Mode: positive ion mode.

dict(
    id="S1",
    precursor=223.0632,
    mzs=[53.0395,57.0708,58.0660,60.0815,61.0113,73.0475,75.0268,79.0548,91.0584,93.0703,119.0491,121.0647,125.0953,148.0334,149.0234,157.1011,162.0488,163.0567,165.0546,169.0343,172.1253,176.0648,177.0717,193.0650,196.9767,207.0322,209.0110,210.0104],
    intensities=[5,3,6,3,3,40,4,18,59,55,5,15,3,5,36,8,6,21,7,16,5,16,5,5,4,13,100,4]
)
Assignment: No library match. No formula scored well. Small ions: 121.0647 C8H9O+, 119.0491 C8H7O+, 93.0703 C7H9+, 79.0548 C6H7+. tR 443 s. Collision energy 55.

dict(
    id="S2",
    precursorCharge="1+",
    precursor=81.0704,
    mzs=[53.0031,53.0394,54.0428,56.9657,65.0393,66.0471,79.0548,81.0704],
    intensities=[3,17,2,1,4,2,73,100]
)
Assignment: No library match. No formula scored well. Mass differences fit C2H4 to 53.0394. Small ions: 79.0548 C6H7+. tR 444 s. Collision energy 55.

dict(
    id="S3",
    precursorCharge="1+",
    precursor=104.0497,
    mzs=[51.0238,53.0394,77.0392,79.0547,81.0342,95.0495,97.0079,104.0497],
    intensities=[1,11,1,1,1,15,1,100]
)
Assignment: Composition C7H6N+; not identified further. tR 447 s. Collision energy 55.

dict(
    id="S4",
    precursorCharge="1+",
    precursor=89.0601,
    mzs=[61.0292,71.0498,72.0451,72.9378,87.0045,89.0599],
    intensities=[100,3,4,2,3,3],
    ion=["C2H5O2+","","","","","C4H9O2+ (precursor)"]
)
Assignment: Ion C4H9O2+, likely [M+H]+ of C4H8O2; structure open. (p = 0.76). tR 449 s. Collision energy 55.
Chance of each structure for C4H8O2 [M+H]+: Ethyl acetate, CCOC(C)=O, p=41% | 2-methoxy-3-methyloxirane, COC1OC1C, p=5% | 2-methyloxetan-2-ol, CC1(O)CCO1, p=4% | not listed, p=50%

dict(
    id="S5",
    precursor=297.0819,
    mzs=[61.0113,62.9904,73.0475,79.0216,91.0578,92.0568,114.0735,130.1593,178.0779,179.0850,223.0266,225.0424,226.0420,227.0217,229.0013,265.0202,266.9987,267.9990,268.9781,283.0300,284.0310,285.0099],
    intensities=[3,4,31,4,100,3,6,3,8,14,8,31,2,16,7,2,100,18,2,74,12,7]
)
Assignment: Likely siloxane background ion. (p = 0.95). tR 452 s. Collision energy 55.

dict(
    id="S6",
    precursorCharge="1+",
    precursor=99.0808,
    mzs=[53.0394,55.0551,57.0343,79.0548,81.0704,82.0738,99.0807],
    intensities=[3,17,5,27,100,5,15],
    ion=["","C4H7+","C3H5O+","","C6H9+","","C6H11O+ (precursor)"]
)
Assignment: Ion C6H11O+, likely [M+H]+ of C6H10O; structure open. (p = 0.79). tR 452 s. Collision energy 55.
Chance of each structure for C6H10O [M+H]+: Cyclohexanone, O=C1CCCCC1, p=25% | 3-methylcyclopentanone, CC1CCC(=O)C1, p=8% | 4-hexen-3-one, CC=CC(=O)CC, p=7% | not listed, p=60%

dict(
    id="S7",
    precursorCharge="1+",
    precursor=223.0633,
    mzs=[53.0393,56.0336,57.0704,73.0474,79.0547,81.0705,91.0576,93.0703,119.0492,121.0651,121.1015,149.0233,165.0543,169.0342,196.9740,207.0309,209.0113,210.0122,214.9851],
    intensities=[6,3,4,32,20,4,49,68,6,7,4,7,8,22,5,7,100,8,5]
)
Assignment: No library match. No formula scored well. Small ions: 121.0651 C8H9O+, 93.0703 C7H9+, 79.0547 C6H7+. tR 453 s. Collision energy 55.

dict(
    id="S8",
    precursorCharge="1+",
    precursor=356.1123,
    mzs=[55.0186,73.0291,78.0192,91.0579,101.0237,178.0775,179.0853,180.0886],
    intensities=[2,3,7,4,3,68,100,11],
    ion=["","","CH4NO3+","","","C14H10+•","C14H11+",""]
)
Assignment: Ion formula probably C19H18NO6+. Likely class: Fluorenes. (p = 0.80). tR 454 s. Collision energy 55.

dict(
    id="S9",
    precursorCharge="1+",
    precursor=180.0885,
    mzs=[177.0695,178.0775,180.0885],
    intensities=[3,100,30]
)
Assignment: Composition C14H11+; not identified further. What was isolated is the M+1 isotope of that ion. tR 455 s. Collision energy 55.

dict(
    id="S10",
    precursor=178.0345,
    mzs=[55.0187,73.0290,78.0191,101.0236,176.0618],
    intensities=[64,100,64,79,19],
    ion=["C3H3O+","C3H5O2+","CH4NO3+","C4H5O3+",""]
)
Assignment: Ion formula probably C5H8NO6+. (p = 0.74). tR 455 s. Collision energy 55.

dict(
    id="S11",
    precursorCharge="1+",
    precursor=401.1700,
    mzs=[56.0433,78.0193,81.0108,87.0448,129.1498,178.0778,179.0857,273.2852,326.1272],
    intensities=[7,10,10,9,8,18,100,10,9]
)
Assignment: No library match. Tentative formulas, best first: C21H25N2O6+, score 0.62. Top candidate: [M+H]+ of C21H24N2O6. If C21H25N2O6+: main product ions: 179.0857 C14H11+, 87.0448 C4H7O2+, 78.0193 CH4NO3+. tR 456 s. Collision energy 55.

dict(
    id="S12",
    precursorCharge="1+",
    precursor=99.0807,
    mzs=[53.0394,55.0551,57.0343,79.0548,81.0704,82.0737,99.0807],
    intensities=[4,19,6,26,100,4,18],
    ion=["","C4H7+","C3H5O+","","C6H9+","","C6H11O+ (precursor)"]
)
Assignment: Ion C6H11O+, likely [M+H]+ of C6H10O; structure open. (p = 0.79). tR 462 s. Collision energy 55.
Chance of each structure for C6H10O [M+H]+: Cyclohexanone, O=C1CCCCC1, p=25% | 3-methylcyclopentanone, CC1CCC(=O)C1, p=8% | 4-hexen-3-one, CC=CC(=O)CC, p=7% | not listed, p=60%

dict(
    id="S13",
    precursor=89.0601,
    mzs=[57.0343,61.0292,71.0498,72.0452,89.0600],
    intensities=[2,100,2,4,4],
    ion=["","C2H5O2+","","","C4H9O2+ (precursor)"]
)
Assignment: Ion C4H9O2+, likely [M+H]+ of C4H8O2; structure open. (p = 0.76). tR 462 s. Collision energy 55.
Chance of each structure for C4H8O2 [M+H]+: Ethyl acetate, CCOC(C)=O, p=41% | 2-methoxy-3-methyloxirane, COC1OC1C, p=5% | 2-methyloxetan-2-ol, CC1(O)CCO1, p=4% | not listed, p=50%

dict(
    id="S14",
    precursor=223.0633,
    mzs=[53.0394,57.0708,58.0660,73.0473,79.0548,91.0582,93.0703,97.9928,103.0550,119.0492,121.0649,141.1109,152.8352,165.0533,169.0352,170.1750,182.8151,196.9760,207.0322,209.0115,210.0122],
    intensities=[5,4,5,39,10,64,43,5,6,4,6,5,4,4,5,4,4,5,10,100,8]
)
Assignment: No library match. No formula scored well. Small ions: 121.0649 C8H9O+, 93.0703 C7H9+, 79.0548 C6H7+. tR 463 s. Collision energy 55.

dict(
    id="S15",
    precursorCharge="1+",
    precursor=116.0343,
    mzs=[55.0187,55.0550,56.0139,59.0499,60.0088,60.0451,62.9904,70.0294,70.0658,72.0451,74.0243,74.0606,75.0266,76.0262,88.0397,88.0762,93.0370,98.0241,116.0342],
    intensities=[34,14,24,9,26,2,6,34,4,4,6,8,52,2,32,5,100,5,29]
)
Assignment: Ion C4H6NO3+, likely [M+H]+ of C4H5NO3; structure open. tR 467 s. Collision energy 55.

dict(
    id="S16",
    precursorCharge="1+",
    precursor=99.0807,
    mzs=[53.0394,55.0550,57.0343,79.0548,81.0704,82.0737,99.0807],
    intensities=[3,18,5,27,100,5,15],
    ion=["","C4H7+","C3H5O+","","C6H9+","","C6H11O+ (precursor)"]
)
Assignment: Ion C6H11O+, likely [M+H]+ of C6H10O; structure open. (p = 0.79). tR 471 s. Collision energy 55.
Chance of each structure for C6H10O [M+H]+: Cyclohexanone, O=C1CCCCC1, p=25% | 3-methylcyclopentanone, CC1CCC(=O)C1, p=8% | 4-hexen-3-one, CC=CC(=O)CC, p=7% | not listed, p=60%

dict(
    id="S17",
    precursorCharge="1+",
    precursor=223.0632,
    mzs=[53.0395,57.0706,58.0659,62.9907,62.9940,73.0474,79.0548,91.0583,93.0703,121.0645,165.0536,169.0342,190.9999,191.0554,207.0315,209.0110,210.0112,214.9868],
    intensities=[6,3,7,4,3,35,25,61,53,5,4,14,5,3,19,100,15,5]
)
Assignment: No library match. No formula scored well. Small ions: 93.0703 C7H9+, 79.0548 C6H7+. tR 472 s. Collision energy 55.

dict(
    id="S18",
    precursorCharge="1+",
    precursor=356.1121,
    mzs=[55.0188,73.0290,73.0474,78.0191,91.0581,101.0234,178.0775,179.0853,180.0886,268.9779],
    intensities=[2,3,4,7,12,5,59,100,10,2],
    ion=["","","","CH4NO3+","","C4H5O3+","C14H10+•","C14H11+","",""]
)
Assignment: Ion formula probably C19H18NO6+. Likely class: Fluorenes. (p = 0.80). tR 473 s. Collision energy 55.

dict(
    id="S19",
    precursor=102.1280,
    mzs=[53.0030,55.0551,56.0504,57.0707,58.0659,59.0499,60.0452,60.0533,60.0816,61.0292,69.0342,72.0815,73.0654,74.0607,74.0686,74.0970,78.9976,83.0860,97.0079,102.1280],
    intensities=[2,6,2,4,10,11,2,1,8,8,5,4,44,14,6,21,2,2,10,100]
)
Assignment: Ion formula probably C6H16N+. tR 475 s. Collision energy 55.

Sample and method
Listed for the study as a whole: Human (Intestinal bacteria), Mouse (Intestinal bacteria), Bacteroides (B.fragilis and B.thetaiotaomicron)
Mass spectrometer: Thermo Q-Exactive HF
Method: Fmoc-derivatization-LC-HRMS
Time: 24 h
Treatment: 13C-labelled inulin tracer
Material: microbial cells
Sample metadata: sample source: mouse feces
Title: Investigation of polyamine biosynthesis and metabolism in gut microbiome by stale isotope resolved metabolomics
